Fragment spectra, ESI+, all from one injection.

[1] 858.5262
184.076	15	C12H10NO+
207.999	100	C3H8NNaO6P+
441.301	96
442.301	23
599.502	33
600.502	17	C38H66NO4+
651.538	20
673.510	25
677.552	15
858.527	69	C46H78NNaO10P+ precursor
Which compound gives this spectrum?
A weak lead: PS 40:6, C46H78NO10P, [M+Na]+. (p = 0.64). RT 600 s.

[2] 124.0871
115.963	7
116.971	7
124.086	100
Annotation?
Best ion formula, uncertain: C6H10N3+. A better scan would help confirm this. RT 600 s.

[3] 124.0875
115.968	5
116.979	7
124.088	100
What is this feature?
Best ion formula, uncertain: C6H10N3+. A better scan would help confirm this. RT 601 s.

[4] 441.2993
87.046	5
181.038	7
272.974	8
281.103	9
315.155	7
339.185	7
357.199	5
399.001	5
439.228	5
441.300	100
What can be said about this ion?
Best ion formula, uncertain: C26H42NaO4+. This ion alone may not settle the call. RT 602 s.

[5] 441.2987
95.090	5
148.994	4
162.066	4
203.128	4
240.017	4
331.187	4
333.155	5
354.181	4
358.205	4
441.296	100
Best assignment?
Best ion formula, uncertain: C26H42NaO4+. This ion alone may not settle the call. RT 603 s.

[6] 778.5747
184.074	100	C5H15NO4P+
204.086	10
264.270	8	C18H34N+
366.142	8
387.288	12	C25H39O3+
388.294	10
637.553	9
775.564	7
776.566	12
778.571	25
Best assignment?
Best ion formula, uncertain: C45H81NO7P+. Likely class: Glycerophospholipids. (p = 0.74). RT 604 s.

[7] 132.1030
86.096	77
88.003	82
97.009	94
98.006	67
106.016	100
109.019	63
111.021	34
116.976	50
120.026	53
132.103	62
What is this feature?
The ion is C6H14NO2+. A better scan would help confirm this. Some main peaks are unassigned, so the spectrum may be mixed. RT 605 s.

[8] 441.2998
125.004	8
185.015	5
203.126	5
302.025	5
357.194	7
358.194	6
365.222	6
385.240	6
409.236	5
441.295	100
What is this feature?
Best ion formula, uncertain: C26H42NaO4+. This ion alone may not settle the call. RT 605 s.

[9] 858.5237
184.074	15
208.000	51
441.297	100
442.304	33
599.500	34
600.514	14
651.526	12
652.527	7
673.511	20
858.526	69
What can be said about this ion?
C46H78NNaO10P+; most likely C46H78NO10P as [M+Na]+. No structure assigned. Likely class: Glycerophospholipids. A better scan would help confirm this. (p = 0.79). RT 606 s.

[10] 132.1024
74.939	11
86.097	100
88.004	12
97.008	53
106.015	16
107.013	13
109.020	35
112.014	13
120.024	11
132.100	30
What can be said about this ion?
[M+H]+ of C6H13NO2; a weak lead is Leucine, CC(C)CC(N)C(=O)O or something close to it. Some main peaks are unassigned, so the spectrum may be mixed. RT 606 s.

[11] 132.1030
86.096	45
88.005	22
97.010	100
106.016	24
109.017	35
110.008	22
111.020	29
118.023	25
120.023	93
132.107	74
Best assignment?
Small ions: 86.096 C5H12N+. Possible markers: 86.096 (leucine or isoleucine immonium). RT 607 s.

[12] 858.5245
184.077	24	C12H10NO+
207.999	100	C3H8NNaO6P+
441.301	97	C28H41O4+
442.299	32
599.503	55
600.499	23
651.539	15
673.515	27
674.532	14
858.528	73	C46H78NNaO10P+ precursor
What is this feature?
C46H78NNaO10P+; most likely C46H78NO10P as [M+Na]+. No structure assigned. Likely class: Glycerophospholipids. A better scan would help confirm this. (p = 0.82). RT 608 s.

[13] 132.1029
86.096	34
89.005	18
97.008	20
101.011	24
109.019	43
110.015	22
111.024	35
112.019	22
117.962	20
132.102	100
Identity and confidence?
C6H14NO2+; most likely C6H13NO2 as [M+H]+. No structure assigned. Some main peaks are unassigned, so the spectrum may be mixed. RT 608 s.

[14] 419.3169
85.102	20	C6H13+
122.038	10
127.150	48
149.024	100	C8H5O3+
167.033	11	C8H7O4+
181.028	10
204.082	8
223.039	11
275.165	15	C17H23O3+
293.186	11
Identity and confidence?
C26H43O4+; most likely C26H42O4 as [M+H]+. No structure assigned. Likely class: Benzene and substituted derivatives. (p = 0.79). RT 608 s.
Ranked candidates for C26H42O4 [M+H]+: bis(4,6-dimethylheptyl) benzene-1,2-dicarboxylate, CC(C)CC(C)CCCOC(=O)c1ccccc1C(=O)OCCCC(C)CC(C)C, p=7%; Diisononyl phthalate, CC(C)CCCCCCOC(=O)c1ccccc1C(=O)OCCCCCCC(C)C, p=6%; Octyl decyl phthalate, CCCCCCCCCCOC(=O)c1ccccc1C(=O)OCCCCCCCC, p=3%; something else, p=84%

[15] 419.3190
85.102	17	C6H13+
127.147	54	C9H19+
149.024	100	C8H5O3+
150.023	18
167.031	11
184.074	11	C9H12O4+•
184.995	11
235.030	13
275.158	29
320.997	12
What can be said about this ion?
Best ion formula, uncertain: C26H43O4+. (p = 0.66). RT 609 s.
Ranked candidates for C26H42O4 [M+H]+: Diisononyl phthalate, CC(C)CCCCCCOC(=O)c1ccccc1C(=O)OCCCCCCC(C)C, p=10%; Di(2,6-dimethyl-4-heptyl) phthalate, CC(C)CC(CC(C)C)OC(=O)c1ccccc1C(=O)OC(CC(C)C)CC(C)C, p=4%; something else, p=86%

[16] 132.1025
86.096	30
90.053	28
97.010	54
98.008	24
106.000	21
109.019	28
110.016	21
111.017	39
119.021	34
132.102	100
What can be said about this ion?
C6H14NO2+; most likely C6H13NO2 as [M+H]+. No structure assigned. Some main peaks are unassigned, so the spectrum may be mixed. RT 611 s.

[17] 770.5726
184.074	100	C5H15NO4P+
185.078	7
204.089	11
264.270	22	C18H34N+
341.302	8	C21H41O3+
627.541	10
629.550	29	C41H73O4+
630.551	25
768.563	19
770.567	14	C43H81NO8P+ precursor
What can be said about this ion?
Best ion formula, uncertain: C43H81NO8P+. Likely class: Glycerophospholipids. A better scan would help confirm this. (p = 0.85). RT 611 s.

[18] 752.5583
87.045	23	C4H7O2+
164.010	19	C4H7NO4P+
184.076	41	C12H10NO+
361.275	70	C23H37O3+
362.280	18
392.301	34
611.544	21
707.504	30	C41H72O7P+ (C2H7N lost)
750.539	100
752.562	95	C43H79NO7P+ precursor
What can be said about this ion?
Best ion formula, uncertain: C43H79NO7P+. Likely class: Glycerophospholipids. (p = 0.74). RT 612 s.

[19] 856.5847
146.983	16	C2H5NaO4P+
184.075	15
208.001	7
599.504	11
651.534	7
673.519	36
674.521	14
797.513	27	C45H75NaO8P+ (C3H9N lost)
798.514	14	C45H76NaO8P+•
856.584	100	C48H84NNaO8P+ precursor
Which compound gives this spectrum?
A weak lead: PC 40:6, C48H84NO8P, [M+Na]+. (p = 0.54). RT 629 s.

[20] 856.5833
146.982	11	C2H5NaO4P+
184.074	14
208.000	5
599.504	7
651.532	4
673.517	22
674.523	8
797.504	18	C45H75NaO8P+ (C3H9N lost)
798.512	10	C45H76NaO8P+•
856.582	100	C48H84NNaO8P+ precursor
Identity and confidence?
A weak lead: PC 40:6, C48H84NO8P, [M+Na]+. (p = 0.54). RT 631 s.

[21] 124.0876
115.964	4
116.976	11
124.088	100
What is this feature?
Best ion formula, uncertain: C6H10N3+. RT 632 s.

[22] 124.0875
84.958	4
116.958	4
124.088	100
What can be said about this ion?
The ion is C6H10N3+. A better scan would help confirm this. RT 633 s.

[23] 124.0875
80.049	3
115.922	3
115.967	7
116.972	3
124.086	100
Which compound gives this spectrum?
The ion is C6H10N3+. A better scan would help confirm this. RT 635 s.

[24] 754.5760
124.999	11	C2H6O4P+
184.075	100
361.276	8
365.308	9
367.330	20
613.554	30	C41H73O3+
614.559	14
751.546	18
752.566	19
754.581	48	C43H81NO7P+ precursor
What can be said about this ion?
Best ion formula, uncertain: C43H81NO7P+. Likely class: Glycerophospholipids. (p = 0.74). RT 635 s.

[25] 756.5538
86.097	6	C5H12N+
146.983	13
184.074	100	C5H15NO4P+
185.079	6
367.324	8
551.503	6	C35H67O4+
613.558	10	C41H73O3+
697.477	7	C39H70O8P+ (C3H9N lost)
754.576	14
756.553	35	C42H79NO8P+ precursor
Best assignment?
Probably PC 34:3, C42H78NO8P, as [M+H]+. (p = 0.76). RT 639 s.

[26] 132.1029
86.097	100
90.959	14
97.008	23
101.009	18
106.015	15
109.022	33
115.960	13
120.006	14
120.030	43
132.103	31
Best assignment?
C6H14NO2+; most likely C6H13NO2 as [M+H]+. No structure assigned. Some main peaks are unassigned, so the spectrum may be mixed. RT 643 s.

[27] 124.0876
82.065	2	C5H8N+ (CH2N2 lost)
114.016	2
124.088	100	C6H10N3+ precursor
What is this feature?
C6H10N3+; most likely C6H9N3 as [M+H]+. No structure assigned. (p = 0.89). RT 666 s.
Ranked candidates for C6H9N3 [M+H]+: 2-amino-4,6-dimethylpyrimidine, Cc1cc(C)nc(N)n1, p=16%; something else, p=84%

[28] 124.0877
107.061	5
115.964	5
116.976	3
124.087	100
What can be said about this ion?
Best ion formula, uncertain: C6H10N3+. RT 667 s.

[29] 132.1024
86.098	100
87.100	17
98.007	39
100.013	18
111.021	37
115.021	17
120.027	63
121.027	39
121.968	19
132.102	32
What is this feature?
C6H14NO2+; most likely C6H13NO2 as [M+H]+. No structure assigned. Some main peaks are unassigned, so the spectrum may be mixed. RT 671 s.

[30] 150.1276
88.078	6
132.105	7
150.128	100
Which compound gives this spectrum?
Best ion formula, uncertain: C10H16N+. A better scan would help confirm this. RT 671 s.

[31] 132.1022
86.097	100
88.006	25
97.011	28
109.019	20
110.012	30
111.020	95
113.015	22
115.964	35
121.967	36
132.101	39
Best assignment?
C6H14NO2+; most likely C6H13NO2 as [M+H]+. No structure assigned. Some main peaks are unassigned, so the spectrum may be mixed. RT 675 s.

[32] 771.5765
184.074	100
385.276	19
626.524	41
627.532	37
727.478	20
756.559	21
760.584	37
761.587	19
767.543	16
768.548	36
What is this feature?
Unassigned. RT 677 s.

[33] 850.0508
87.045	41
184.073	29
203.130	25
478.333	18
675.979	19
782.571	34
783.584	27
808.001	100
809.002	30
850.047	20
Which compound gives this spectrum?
Losses from the precursor: C3H6 to 808.001. Small ions: 87.045 C4H7O2+. RT 679 s.

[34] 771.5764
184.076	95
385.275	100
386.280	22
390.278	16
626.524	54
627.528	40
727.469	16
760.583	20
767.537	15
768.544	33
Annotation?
Not annotated. RT 680 s.

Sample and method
Organism: Mus musculus
Mass spectrometer: Bruker impact HD (Q-TOF)
Preparation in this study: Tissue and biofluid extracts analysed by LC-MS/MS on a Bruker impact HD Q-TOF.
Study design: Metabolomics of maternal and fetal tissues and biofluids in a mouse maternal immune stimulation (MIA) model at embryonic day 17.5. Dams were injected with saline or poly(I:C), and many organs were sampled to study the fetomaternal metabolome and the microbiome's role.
Treatment: poly(I:C) (maternal immune stimulation)
Material: maternal brain
Time: embryonic day 17.5
Study: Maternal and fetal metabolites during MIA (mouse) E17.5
